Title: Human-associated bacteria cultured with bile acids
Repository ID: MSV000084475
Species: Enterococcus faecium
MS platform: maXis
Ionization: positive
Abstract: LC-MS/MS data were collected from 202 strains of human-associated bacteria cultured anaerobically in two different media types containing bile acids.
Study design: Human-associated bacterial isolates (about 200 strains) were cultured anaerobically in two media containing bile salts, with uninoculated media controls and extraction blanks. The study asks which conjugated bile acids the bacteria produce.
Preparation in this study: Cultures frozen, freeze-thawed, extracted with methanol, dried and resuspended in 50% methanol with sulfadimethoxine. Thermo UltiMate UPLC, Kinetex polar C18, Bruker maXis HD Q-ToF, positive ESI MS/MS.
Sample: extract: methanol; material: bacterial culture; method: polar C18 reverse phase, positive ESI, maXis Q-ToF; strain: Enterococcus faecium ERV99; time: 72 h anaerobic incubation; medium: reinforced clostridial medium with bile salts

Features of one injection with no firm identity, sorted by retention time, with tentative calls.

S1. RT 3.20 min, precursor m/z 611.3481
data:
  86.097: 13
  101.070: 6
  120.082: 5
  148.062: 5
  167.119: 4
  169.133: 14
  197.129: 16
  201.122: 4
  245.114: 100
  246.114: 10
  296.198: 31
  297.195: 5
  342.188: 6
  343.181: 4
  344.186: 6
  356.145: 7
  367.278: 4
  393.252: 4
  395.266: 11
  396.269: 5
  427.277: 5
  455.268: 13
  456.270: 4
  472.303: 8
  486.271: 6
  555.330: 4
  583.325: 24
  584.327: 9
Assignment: Fragments with one fitting formula: 101.070 C4H9N2O+, 86.097 C5H12N+. Formula: undetermined. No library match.

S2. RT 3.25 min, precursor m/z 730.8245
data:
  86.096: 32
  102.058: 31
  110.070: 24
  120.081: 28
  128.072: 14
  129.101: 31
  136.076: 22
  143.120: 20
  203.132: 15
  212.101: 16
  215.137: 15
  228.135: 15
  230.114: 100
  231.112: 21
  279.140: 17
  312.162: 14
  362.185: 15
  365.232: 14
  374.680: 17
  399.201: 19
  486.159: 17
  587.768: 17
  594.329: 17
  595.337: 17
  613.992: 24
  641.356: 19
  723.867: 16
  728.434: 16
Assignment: Fragments with one fitting formula: 136.076 C8H10NO+, 120.081 C8H10N+, 110.070 C5H8N3+, 86.096 C5H12N+. Formula: undetermined. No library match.

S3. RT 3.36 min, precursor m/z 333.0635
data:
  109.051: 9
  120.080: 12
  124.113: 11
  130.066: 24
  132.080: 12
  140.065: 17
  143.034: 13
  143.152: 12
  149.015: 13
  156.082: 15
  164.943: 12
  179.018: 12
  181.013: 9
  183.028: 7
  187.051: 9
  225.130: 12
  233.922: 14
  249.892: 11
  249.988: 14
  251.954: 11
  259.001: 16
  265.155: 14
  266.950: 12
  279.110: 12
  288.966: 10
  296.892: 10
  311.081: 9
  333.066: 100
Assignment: Fragments with one fitting formula: 132.080 C9H10N+, 130.066 C9H8N+, 120.080 C8H10N+. Formula: undetermined. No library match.
